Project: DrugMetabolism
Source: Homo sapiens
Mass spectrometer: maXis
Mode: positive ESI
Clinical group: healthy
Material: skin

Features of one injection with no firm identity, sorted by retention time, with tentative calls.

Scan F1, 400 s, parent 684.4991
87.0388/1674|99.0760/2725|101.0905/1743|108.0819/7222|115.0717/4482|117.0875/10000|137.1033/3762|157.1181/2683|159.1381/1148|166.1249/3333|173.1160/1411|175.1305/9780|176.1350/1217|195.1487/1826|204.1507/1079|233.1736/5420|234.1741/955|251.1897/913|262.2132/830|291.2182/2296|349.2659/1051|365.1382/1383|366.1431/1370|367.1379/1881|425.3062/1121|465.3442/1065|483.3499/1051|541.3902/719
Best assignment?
Low-mass fragments fit 108.0819 C7H10N+.

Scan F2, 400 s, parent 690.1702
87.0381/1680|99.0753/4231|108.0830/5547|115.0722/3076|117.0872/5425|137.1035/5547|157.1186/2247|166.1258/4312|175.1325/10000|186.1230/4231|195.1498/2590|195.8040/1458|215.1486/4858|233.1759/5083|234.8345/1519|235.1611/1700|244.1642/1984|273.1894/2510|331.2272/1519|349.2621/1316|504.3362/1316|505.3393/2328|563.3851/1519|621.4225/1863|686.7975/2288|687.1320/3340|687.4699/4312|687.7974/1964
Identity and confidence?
Not annotated.

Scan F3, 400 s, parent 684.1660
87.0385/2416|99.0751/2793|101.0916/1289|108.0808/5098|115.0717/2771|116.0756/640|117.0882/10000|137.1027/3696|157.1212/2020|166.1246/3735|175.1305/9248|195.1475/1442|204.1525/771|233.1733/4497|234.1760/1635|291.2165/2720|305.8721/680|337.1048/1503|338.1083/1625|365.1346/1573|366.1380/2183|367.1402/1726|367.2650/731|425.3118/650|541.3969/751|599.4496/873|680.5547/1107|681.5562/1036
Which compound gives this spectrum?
Low-mass fragments fit 108.0808 C7H10N+.

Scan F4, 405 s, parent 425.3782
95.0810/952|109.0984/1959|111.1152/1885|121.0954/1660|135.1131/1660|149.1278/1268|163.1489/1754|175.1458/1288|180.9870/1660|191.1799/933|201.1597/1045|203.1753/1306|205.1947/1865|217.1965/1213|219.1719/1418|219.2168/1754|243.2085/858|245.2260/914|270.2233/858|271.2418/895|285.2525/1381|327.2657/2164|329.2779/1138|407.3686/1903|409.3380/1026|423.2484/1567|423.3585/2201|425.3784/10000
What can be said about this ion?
The ion is C30H49O+.

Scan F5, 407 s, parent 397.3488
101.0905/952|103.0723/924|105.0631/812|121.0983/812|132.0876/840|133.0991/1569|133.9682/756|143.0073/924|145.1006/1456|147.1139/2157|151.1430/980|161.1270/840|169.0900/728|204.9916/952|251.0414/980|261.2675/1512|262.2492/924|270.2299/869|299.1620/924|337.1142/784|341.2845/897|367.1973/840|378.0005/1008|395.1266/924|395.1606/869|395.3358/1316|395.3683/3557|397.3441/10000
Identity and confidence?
Ion formula probably C28H45O+. A better scan would help confirm this.

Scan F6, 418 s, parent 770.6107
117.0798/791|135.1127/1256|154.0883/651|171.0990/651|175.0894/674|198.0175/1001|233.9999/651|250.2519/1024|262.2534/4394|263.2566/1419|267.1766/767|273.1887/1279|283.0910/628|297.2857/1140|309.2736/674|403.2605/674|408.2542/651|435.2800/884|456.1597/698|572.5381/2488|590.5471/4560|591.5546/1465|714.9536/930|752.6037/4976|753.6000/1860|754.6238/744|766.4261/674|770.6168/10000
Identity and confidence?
Ion C44H84NO9+, likely [M+H]+ of C44H83NO9; structure open. Confidence 0.75.
Peak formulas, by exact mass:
770.6168 C44H84NO9+ precursor
752.6037 C44H82NO8+ (loss of H2O)
590.5471 C38H72NO3+ (loss of C6H12O6)
572.5381 C38H70NO2+ (loss of C6H14O7)
403.2605 C28H35O2+
267.1766 C12H27O6+
262.2534 C18H32N+
250.2519 C17H32N+
171.0990 C9H15O3+

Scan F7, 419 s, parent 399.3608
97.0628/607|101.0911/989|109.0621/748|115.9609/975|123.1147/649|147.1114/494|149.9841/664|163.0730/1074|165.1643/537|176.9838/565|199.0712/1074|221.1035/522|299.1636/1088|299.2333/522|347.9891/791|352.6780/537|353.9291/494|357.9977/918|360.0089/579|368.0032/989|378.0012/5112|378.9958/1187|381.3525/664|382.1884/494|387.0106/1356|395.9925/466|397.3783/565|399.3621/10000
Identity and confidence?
Ion formula probably C28H47O+. A better scan would help confirm this.

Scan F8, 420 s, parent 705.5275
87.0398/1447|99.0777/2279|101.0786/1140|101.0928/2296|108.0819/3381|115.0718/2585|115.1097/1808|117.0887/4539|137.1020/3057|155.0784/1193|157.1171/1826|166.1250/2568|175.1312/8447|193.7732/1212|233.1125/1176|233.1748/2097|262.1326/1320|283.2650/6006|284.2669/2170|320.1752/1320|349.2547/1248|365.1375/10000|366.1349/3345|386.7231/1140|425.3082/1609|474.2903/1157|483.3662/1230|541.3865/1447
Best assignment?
Low-mass fragments fit 108.0819 C7H10N+.

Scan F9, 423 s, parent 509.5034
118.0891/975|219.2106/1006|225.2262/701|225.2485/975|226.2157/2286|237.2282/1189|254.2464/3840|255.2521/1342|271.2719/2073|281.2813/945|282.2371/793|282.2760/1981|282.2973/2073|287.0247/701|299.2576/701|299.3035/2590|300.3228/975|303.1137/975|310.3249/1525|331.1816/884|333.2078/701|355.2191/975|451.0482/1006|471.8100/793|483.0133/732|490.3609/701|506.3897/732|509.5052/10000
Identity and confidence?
The ion is C32H65N2O2+. A better scan would help confirm this.

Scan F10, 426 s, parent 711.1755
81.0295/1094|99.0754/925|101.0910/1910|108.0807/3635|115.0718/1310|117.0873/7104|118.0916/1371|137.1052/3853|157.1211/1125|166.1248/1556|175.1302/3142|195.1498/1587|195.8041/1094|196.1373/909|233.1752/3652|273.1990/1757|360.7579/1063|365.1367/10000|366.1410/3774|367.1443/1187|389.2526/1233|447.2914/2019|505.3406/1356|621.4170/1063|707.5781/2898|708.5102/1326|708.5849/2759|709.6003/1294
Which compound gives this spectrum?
Low-mass fragments fit 108.0807 C7H10N+.

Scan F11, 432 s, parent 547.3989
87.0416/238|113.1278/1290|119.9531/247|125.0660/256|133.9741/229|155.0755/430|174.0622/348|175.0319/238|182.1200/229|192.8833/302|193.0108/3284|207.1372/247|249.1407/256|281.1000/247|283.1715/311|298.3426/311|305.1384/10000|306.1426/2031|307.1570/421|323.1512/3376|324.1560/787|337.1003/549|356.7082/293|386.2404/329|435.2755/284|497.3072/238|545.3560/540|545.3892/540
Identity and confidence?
Ion C33H55O6+, likely [M+H]+ of C33H54O6; structure open. A better scan would help confirm this. Confidence 0.85.
Structure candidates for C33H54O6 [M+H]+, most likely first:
Tris(2-ethylhexyl)trimellitate, CCCCC(CC)COC(=O)c1ccc(C(=O)OCC(CC)CCCC)c(C(=O)OCC(CC)CCCC)c1: 17%
trioctyl benzene-1,2,4-tricarboxylate, CCCCCCCCOC(=O)c1ccc(C(=O)OCCCCCCCC)c(C(=O)OCCCCCCCC)c1: 13%
not listed: 70%
Peak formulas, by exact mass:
305.1384 C17H21O5+
193.0108 C9H5O5+

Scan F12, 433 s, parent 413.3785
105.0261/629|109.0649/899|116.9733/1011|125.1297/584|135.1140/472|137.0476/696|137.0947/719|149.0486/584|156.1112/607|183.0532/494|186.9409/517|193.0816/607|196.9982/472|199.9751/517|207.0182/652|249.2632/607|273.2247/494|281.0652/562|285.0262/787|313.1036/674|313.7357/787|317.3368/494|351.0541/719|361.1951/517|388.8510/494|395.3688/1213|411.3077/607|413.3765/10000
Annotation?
Ion formula probably C29H49O+.

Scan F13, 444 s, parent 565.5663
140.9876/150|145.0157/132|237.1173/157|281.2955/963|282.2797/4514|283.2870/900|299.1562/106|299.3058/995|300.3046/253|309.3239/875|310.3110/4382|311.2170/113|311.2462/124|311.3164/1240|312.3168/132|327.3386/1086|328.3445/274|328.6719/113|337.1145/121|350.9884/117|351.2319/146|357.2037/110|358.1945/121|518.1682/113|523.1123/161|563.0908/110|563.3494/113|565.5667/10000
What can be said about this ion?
[M+H]+ of C36H72N2O2; probably N-[2-(hexadecanoylamino)ethyl]octadecanamide, CCCCCCCCCCCCCCCCCC(=O)NCCNC(=O)CCCCCCCCCCCCCCC or a near isomer. Confidence 0.72.
Structure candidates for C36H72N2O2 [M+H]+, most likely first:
N-[2-(hexadecanoylamino)ethyl]octadecanamide, CCCCCCCCCCCCCCCCCC(=O)NCCNC(=O)CCCCCCCCCCCCCCC: 72%
not listed: 28%
Peak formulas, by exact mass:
565.5667 C36H73N2O2+ precursor
327.3386 C20H43N2O+
310.3110 C20H40NO+
309.3239 C20H41N2+
299.3058 C18H39N2O+
282.2797 C18H36NO+
281.2955 C18H37N2+

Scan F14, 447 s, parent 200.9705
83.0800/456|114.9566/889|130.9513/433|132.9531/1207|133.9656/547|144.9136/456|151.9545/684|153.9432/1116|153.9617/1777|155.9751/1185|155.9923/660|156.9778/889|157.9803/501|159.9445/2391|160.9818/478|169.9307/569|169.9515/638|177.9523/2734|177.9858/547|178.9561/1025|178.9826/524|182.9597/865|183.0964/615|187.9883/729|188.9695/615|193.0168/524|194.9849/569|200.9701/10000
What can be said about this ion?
Likely inorganic or metal-containing ion. A better scan would help confirm this. Confidence 0.77.

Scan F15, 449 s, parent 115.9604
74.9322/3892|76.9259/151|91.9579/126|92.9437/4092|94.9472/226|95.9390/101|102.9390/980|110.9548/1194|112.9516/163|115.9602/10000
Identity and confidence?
Likely inorganic or metal-containing ion. Confidence 0.80.

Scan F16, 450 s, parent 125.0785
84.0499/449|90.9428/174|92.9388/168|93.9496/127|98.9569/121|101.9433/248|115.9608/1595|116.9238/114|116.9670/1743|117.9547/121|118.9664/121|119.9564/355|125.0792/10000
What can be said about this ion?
Likely inorganic or metal-containing ion. Confidence 0.80.

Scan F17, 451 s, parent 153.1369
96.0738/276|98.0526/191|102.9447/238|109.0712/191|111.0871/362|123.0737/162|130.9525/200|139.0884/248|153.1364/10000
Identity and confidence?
Ion formula probably C9H17N2+. A better scan would help confirm this.

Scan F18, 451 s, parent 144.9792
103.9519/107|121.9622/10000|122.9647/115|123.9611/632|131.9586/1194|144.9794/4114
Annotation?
Likely inorganic or metal-containing ion. A better scan would help confirm this. Confidence 0.74.

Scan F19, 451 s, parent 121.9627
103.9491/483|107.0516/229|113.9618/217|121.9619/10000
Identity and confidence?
Likely inorganic or metal-containing ion. A better scan would help confirm this. Confidence 0.77.
